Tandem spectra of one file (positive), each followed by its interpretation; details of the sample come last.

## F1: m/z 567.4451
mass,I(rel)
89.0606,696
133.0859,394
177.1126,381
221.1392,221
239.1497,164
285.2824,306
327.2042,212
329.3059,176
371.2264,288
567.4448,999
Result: Ion formula probably C30H63O9+. A better scan would help confirm this. Observed at 7.1 min.

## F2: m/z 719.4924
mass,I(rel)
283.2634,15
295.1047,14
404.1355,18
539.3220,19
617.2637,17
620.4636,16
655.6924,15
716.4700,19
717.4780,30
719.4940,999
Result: Ion formula probably C36H72NaO12+. A better scan would help confirm this. Observed at 7.3 min.

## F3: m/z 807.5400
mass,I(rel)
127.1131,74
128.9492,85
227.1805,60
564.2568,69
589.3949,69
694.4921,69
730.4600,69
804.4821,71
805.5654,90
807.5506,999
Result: Ion formula probably C40H80NaO14+. Another ion of the same compound would help confirm this. Observed at 7.3 min.

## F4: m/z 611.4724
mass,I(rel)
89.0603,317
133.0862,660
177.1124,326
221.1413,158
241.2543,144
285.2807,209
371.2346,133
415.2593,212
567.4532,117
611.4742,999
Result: Ion formula probably C32H67O10+. A better scan would help confirm this. Observed at 7.1 min.

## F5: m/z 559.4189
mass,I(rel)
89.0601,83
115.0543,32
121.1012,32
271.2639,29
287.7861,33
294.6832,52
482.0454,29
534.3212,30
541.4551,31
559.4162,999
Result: Ion formula probably C29H60NaO8+. A better scan would help confirm this. Observed at 7.2 min.

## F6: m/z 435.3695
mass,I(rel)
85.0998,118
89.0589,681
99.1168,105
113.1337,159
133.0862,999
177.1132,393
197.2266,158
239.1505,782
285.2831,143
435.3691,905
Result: C24H51O6+; most likely C24H50O6 as [M+H]+. No structure assigned. A better scan would help confirm this. Observed at 7.1 min.
Peak assignments: 99.1168 = C7H15+; 197.2266 = C14H29+; 435.3691 = precursor
Chance of each structure for C24H50O6 [M+H]+: CCCCCCCCCCCCCCOCCOCCOCCOCCOCCO: 0.34; CCCCCCCCOCCOCCOCCOCCOCCOCCCCCC: 0.17; CCCCCCCCCCOCCOCCOCCOCCOCCOCCCC: 0.04; CCCCCCCOCCOCCOCCOCCOCCOCCCCCCC: 0.04; none of these: 0.41

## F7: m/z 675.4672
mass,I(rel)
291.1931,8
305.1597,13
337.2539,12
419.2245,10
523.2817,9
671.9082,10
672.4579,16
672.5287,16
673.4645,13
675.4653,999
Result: Ion formula probably C34H68NaO11+. A better scan would help confirm this. Observed at 7.3 min.

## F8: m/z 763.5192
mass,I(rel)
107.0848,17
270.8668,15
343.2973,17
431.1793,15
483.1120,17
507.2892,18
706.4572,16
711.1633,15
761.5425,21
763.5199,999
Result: Ion formula C38H76NaO13+; adduct and structure open. Another ion of the same compound would help confirm this. Observed at 7.3 min.

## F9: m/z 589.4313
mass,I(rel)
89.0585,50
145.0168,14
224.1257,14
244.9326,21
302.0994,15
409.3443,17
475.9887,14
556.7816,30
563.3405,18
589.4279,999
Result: Ion formula probably C30H62NaO9+. Another ion of the same compound would help confirm this. Observed at 6.9 min.

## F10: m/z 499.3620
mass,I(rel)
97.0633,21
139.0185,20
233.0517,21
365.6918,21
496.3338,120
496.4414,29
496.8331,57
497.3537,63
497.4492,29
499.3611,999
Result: Ion formula probably C26H52NaO7+. Another ion of the same compound would help confirm this. Observed at 7.4 min.

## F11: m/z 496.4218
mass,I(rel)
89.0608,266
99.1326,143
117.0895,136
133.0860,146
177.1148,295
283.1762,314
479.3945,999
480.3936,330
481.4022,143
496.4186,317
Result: Ion formula probably C26H58NO7+. Observed at 7.1 min.

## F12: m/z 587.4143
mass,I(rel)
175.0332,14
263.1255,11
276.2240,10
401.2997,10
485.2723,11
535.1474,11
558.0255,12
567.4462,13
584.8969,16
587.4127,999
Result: Ion formula probably C30H60NaO9+. A better scan would help confirm this. Observed at 7.4 min.

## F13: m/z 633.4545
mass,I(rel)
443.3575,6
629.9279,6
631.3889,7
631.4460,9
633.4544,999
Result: Ion formula probably C32H66NaO10+. Another ion of the same compound would help confirm this. Observed at 7.0 min.

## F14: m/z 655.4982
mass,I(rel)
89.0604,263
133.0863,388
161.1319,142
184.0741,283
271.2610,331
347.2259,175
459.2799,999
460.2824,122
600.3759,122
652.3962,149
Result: Ion formula probably C34H71O11+. Observed at 6.9 min.
Peak assignments: 89.0604 = C4H9O2+; 133.0863 = C6H13O3+; 161.1319 = C12H17+; 459.2799 = C20H43O11+

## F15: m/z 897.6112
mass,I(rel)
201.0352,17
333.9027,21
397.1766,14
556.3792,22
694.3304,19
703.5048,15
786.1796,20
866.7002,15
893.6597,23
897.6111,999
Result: Ion formula probably C44H90NaO16+. Another ion of the same compound would help confirm this. Observed at 7.0 min.

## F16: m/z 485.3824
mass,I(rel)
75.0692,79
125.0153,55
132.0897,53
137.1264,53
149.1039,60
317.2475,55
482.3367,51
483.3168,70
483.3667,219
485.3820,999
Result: Ion formula probably C26H54NaO6+. A better scan would help confirm this. Observed at 7.7 min.

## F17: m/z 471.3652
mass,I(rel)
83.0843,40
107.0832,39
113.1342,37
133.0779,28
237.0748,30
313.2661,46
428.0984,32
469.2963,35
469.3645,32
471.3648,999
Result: Ion formula probably C27H51O6+. A better scan would help confirm this. Observed at 7.3 min.

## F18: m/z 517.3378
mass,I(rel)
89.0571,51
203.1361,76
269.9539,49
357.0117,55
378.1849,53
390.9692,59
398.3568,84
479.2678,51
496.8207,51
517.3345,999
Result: Ion formula probably C27H49O9+. A better scan would help confirm this. Observed at 7.8 min.

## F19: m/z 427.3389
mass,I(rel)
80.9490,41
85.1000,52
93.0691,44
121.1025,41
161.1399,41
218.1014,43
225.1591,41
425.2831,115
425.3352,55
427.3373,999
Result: Ion formula probably C23H48NaO5+. Another ion of the same compound would help confirm this. Observed at 7.4 min.

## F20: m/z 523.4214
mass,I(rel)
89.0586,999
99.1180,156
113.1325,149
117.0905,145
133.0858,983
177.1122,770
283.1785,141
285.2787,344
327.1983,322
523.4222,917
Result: C28H59O8+; most likely C28H58O8 as [M+H]+. No structure assigned. A better scan would help confirm this. Observed at 7.1 min.
Peak assignments: 113.1325 = C8H17+; 117.0905 = C6H13O2+; 285.2787 = C18H37O2+; 523.4222 = precursor
Chance of each structure for C28H58O8 [M+H]+: CCCCCCCCCCCCCCOCCOCCOCCOCCOCCOCCOCCO: 0.31; none of these: 0.69

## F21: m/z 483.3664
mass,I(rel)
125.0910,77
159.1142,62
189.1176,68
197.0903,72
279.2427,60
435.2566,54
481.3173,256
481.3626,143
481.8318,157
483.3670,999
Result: Ion formula probably C28H51O6+. A better scan would help confirm this. Observed at 7.6 min.

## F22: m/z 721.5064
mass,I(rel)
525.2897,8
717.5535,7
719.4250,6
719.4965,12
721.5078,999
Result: Ion formula probably C36H74NaO12+. Another ion of the same compound would help confirm this. Observed at 6.9 min.

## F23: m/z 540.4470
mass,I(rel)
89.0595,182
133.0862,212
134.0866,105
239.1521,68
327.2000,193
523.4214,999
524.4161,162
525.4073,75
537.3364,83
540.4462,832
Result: C28H62NO8+; most likely C28H58O8 as [M+NH4]+. No structure assigned. Observed at 7.1 min.
Peak assignments: 327.2000 = C14H31O8+; 523.4214 = C28H59O8+ loss of NH3; 524.4161 = C27H58NO8+ loss of CH4; 540.4462 = precursor
Chance of each structure for C28H58O8 [M+NH4]+: CCCCCCCCCCCCCCOCCOCCOCCOCCOCCOCCOCCO: 0.38; none of these: 0.62

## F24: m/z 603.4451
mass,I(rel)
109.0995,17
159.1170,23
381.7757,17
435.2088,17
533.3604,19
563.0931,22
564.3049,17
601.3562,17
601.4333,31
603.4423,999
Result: Ion formula probably C31H64NaO9+. Another ion of the same compound would help confirm this. Observed at 7.2 min.

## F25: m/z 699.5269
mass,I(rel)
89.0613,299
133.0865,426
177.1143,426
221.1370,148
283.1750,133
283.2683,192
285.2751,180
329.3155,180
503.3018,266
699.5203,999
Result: Ion formula probably C36H75O12+. A better scan would help confirm this. Observed at 7.0 min.

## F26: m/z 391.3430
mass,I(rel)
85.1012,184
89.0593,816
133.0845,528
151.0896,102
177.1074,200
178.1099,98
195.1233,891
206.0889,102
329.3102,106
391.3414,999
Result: C22H47O5+; most likely C22H46O5 as [M+H]+. No structure assigned. A better scan would help confirm this. Observed at 7.2 min.
Peak assignments: 85.1012 = C6H13+; 195.1233 = C8H19O5+; 391.3414 = precursor
Chance of each structure for C22H46O5 [M+H]+: 2-[2-[2-(2-tetradecoxyethoxy)ethoxy]ethoxy]ethanol, CCCCCCCCCCCCCCOCCOCCOCCOCCO: 0.27; 2-[2-[2-(2-tetradecan-6-yloxyethoxy)ethoxy]ethoxy]ethanol, CCCCCCCCC(CCCCC)OCCOCCOCCOCCO: 0.05; 1-[2-[2-[2-(2-hexoxyethoxy)ethoxy]ethoxy]ethoxy]octane, CCCCCCCCOCCOCCOCCOCCOCCCCCC: 0.05; 1-[2-[2-[2-(2-heptoxyethoxy)ethoxy]ethoxy]ethoxy]heptane, CCCCCCCOCCOCCOCCOCCOCCCCCCC: 0.04; 2-[2-[2-(2-tetradecan-4-yloxyethoxy)ethoxy]ethoxy]ethanol, CCCCCCCCCCC(CCC)OCCOCCOCCOCCO: 0.03; none of these: 0.56

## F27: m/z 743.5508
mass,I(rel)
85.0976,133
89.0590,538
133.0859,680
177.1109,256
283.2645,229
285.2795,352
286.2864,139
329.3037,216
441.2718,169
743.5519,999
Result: Ion formula probably C38H79O13+. Observed at 7.0 min.

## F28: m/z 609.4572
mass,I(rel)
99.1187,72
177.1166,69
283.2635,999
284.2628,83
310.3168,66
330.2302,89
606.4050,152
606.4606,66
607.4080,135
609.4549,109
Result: Ion formula probably C32H65O10+. Observed at 7.4 min.
Peak assignments: 283.2635 = C18H35O2+; 609.4549 = precursor
Chance of each structure for C32H64O10 [M+H]+: CCCCCCCCCCCCCCCC(=O)OCCOCCOCCOCCOCCOCCOCCOCCO: 0.19; none of these: 0.81

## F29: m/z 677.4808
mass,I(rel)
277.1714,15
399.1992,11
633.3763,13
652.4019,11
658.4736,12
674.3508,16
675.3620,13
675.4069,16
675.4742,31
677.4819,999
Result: Ion formula probably C34H70NaO11+. Another ion of the same compound would help confirm this. Observed at 6.9 min.

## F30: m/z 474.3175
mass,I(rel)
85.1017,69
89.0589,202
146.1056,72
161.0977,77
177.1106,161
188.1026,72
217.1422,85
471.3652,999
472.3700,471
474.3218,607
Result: Low-mass fragments fit 89.0589 C4H9O2+, 85.1017 C6H13+. Possible markers: 89.0589 (polyethylene glycol unit). Formula: undetermined. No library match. Observed at 7.3 min.

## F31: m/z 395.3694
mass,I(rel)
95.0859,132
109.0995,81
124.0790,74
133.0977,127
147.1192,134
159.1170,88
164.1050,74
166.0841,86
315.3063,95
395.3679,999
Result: Ion formula C29H47+; adduct and structure open. A better scan would help confirm this. Observed at 7.0 min.

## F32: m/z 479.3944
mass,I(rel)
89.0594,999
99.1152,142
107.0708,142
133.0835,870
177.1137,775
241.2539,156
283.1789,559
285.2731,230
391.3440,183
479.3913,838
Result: Ion formula probably C26H55O7+. A better scan would help confirm this. Observed at 7.1 min.

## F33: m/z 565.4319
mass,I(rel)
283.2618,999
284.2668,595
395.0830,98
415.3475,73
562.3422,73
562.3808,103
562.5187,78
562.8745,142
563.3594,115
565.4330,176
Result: Ion formula probably C30H61O9+. A better scan would help confirm this. Observed at 7.4 min.
Peak assignments: 283.2618 = C18H35O2+; 565.4330 = precursor

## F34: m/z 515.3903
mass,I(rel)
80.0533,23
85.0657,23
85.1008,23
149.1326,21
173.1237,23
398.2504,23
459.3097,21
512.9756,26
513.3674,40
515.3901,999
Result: Ion formula probably C27H56NaO7+. A better scan would help confirm this. Observed at 7.3 min.
